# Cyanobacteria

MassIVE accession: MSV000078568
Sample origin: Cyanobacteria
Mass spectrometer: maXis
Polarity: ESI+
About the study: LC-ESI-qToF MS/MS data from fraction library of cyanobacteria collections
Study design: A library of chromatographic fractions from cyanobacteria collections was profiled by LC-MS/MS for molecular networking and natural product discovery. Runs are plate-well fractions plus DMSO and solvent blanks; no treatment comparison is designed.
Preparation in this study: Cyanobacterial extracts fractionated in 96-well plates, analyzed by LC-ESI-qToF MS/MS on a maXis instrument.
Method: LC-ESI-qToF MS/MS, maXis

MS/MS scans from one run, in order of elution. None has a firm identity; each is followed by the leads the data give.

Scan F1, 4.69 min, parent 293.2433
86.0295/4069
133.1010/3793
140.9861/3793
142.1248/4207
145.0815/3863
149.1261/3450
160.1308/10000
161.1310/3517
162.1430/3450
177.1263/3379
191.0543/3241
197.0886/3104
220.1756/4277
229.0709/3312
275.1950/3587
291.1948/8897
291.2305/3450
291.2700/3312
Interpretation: Ion formula probably C14H33N2O4+.

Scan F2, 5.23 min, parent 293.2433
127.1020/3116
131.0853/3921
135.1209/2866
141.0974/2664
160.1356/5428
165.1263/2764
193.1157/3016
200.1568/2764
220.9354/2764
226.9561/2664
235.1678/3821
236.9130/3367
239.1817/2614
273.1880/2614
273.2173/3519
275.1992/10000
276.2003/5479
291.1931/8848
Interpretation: Ion formula probably C14H33N2O4+.

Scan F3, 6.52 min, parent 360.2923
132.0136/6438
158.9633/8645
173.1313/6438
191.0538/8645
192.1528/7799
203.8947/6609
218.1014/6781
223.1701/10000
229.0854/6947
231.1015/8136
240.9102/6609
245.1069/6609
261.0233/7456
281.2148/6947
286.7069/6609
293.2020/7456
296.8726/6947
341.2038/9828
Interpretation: Ion formula probably C20H42NO2S+. This scan alone may not settle the call. Some main peaks are unassigned, so the spectrum may be mixed.
